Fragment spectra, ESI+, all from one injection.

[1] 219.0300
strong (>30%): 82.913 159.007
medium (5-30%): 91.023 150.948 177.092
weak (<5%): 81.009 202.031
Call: Reads as inorganic or metal-containing ion. A better scan would help confirm this. Retention time: 1.8 min.

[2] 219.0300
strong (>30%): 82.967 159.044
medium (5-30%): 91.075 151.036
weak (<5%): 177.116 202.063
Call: Reads as inorganic or metal-containing ion. A better scan would help confirm this. Retention time: 1.8 min.

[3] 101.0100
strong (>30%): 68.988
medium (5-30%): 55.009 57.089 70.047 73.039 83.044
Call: Reads as inorganic or metal-containing ion. A better scan would help confirm this. Retention time: 1.6 min.

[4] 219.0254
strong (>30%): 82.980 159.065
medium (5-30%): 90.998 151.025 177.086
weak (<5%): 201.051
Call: Reads as inorganic or metal-containing ion. A better scan would help confirm this. Retention time: 1.8 min.

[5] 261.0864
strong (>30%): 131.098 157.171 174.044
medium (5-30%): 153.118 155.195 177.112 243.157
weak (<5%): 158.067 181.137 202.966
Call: Ion formula C8H18N2NaO4S+; adduct and structure open. A better scan would help confirm this. Much of the strong signal is not assigned to this ion. Retention time: 1.8 min.

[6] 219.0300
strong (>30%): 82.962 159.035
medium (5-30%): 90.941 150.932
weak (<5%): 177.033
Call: Reads as inorganic or metal-containing ion. A better scan would help confirm this. Retention time: 1.8 min.

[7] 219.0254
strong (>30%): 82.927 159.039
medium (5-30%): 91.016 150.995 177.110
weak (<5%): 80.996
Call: Reads as inorganic or metal-containing ion. A better scan would help confirm this. Retention time: 1.8 min.

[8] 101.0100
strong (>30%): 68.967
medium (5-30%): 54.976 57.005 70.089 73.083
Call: Reads as inorganic or metal-containing ion. A better scan would help confirm this. Retention time: 1.6 min.

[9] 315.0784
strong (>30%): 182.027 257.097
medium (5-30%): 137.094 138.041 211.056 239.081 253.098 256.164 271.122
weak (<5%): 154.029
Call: Best ion formula, uncertain: C10H16N2NaO8+. A better scan would help confirm this. Much of the strong signal is not assigned to this ion. Retention time: 1.9 min.

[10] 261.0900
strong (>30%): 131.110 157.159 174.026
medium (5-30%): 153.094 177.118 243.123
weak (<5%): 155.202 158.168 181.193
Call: Ion formula C8H18N2NaO4S+; adduct and structure open. A better scan would help confirm this. Much of the strong signal is not assigned to this ion. Retention time: 1.8 min.

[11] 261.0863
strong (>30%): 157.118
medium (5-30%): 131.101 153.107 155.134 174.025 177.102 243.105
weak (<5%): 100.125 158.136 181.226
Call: Ion formula C8H18N2NaO4S+; adduct and structure open. A better scan would help confirm this. Retention time: 1.8 min.

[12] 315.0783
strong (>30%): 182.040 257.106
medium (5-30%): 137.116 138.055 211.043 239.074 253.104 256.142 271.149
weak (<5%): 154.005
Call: Best ion formula, uncertain: C10H16N2NaO8+. Much of the strong signal is not assigned to this ion. Retention time: 1.9 min.

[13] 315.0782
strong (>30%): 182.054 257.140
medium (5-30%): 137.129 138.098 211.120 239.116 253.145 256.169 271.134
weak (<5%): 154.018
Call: Ion formula C10H16N2NaO8+; adduct and structure open. A better scan would help confirm this. Much of the strong signal is not assigned to this ion. Retention time: 1.9 min.

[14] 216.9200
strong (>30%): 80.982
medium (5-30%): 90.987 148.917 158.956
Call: Reads as inorganic or metal-containing ion. Retention time: 1.7 min.

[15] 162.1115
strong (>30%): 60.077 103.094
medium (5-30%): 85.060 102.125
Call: Best ion formula, uncertain: C7H16NO3+. Much of the strong signal is not assigned to this ion. Retention time: 1.9 min.

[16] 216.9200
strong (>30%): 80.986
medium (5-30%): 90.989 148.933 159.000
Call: Reads as inorganic or metal-containing ion. Retention time: 1.7 min.

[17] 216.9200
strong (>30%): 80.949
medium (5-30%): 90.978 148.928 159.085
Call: Reads as inorganic or metal-containing ion. Retention time: 1.8 min.

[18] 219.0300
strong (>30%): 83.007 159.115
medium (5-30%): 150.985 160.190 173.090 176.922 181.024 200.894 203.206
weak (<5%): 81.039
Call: Reads as inorganic or metal-containing ion. A better scan would help confirm this. Retention time: 1.9 min.

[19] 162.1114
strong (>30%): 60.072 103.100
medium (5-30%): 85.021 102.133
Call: Best ion formula, uncertain: C7H16NO3+. A better scan would help confirm this. Much of the strong signal is not assigned to this ion. Retention time: 1.9 min.

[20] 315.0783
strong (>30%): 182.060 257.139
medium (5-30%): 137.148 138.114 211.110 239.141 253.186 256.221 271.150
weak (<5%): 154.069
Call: Best ion formula, uncertain: C10H16N2NaO8+. A better scan would help confirm this. Much of the strong signal is not assigned to this ion. Retention time: 1.9 min.

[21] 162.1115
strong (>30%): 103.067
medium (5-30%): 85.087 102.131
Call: Best ion formula, uncertain: C7H16NO3+. A better scan would help confirm this. Much of the strong signal is not assigned to this ion. Retention time: 1.9 min.

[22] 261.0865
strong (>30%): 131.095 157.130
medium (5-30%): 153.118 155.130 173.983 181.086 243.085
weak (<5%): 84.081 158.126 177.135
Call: Ion formula C8H18N2NaO4S+; adduct and structure open. A better scan would help confirm this. Retention time: 1.9 min.

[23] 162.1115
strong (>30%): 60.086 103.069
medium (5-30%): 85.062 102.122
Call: Best ion formula, uncertain: C7H16NO3+. A better scan would help confirm this. Much of the strong signal is not assigned to this ion. Retention time: 1.9 min.

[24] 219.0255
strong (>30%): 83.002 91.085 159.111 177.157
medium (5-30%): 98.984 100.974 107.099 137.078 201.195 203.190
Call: Reads as inorganic or metal-containing ion. A better scan would help confirm this. Retention time: 1.9 min.

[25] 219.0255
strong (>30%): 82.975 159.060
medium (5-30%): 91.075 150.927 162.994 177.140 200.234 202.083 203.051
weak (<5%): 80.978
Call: Reads as inorganic or metal-containing ion. A better scan would help confirm this. Retention time: 1.9 min.

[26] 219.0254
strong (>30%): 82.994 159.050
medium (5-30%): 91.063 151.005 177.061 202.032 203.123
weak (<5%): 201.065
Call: Reads as inorganic or metal-containing ion. A better scan would help confirm this. Retention time: 1.8 min.

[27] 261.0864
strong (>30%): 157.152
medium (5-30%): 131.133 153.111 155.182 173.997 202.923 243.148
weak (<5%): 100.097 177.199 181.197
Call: Ion formula C8H18N2NaO4S+; adduct and structure open. A better scan would help confirm this. Much of the strong signal is not assigned to this ion. Retention time: 1.8 min.

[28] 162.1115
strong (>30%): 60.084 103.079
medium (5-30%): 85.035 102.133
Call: Best ion formula, uncertain: C7H16NO3+. A better scan would help confirm this. Much of the strong signal is not assigned to this ion. Retention time: 1.9 min.

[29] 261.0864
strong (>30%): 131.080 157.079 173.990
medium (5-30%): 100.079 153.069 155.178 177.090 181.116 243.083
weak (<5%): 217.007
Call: Likely 4-(2-Hydroxyethyl)-1-piperazineethanesulfonic acid, O=S(=O)(O)CCN1CCN(CCO)CC1 (C8H18N2O4S, [M+Na]+). Likely class: Diazinanes. A better scan would help confirm this. Retention time: 1.8 min.
Candidates for C8H18N2O4S [M+Na]+, with the chance of each: 4-(2-Hydroxyethyl)-1-piperazineethanesulfonic acid, O=S(=O)(O)CCN1CCN(CCO)CC1: 0.88 | other: 0.12
Assigned peaks: m/z 131.080 C5H11N2O2+ | m/z 153.069 C4H13N2O2S+ | m/z 157.079 C7H13N2S+

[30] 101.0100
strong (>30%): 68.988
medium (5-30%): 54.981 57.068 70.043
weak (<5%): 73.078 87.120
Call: Reads as inorganic or metal-containing ion. A better scan would help confirm this. Retention time: 1.6 min.

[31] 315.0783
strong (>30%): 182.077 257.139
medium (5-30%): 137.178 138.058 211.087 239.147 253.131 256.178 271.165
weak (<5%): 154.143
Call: Best ion formula, uncertain: C10H16N2NaO8+. A better scan would help confirm this. Much of the strong signal is not assigned to this ion. Retention time: 1.9 min.

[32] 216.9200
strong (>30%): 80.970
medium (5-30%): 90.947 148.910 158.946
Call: Reads as inorganic or metal-containing ion. A better scan would help confirm this. Retention time: 1.8 min.

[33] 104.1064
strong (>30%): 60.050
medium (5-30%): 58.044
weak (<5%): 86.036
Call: Best ion formula, uncertain: C5H14NO+. Much of the strong signal is not assigned to this ion. Retention time: 1.9 min.

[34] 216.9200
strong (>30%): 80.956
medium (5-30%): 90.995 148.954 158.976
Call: Reads as inorganic or metal-containing ion. A better scan would help confirm this. Retention time: 1.8 min.

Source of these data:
Organism: Homo sapiens
Acquired on: LTQ Orbitrap Velos (Thermo Scientific)
Study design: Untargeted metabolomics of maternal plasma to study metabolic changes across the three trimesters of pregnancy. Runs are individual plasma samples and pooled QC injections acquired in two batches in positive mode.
Material: maternal plasma
Title: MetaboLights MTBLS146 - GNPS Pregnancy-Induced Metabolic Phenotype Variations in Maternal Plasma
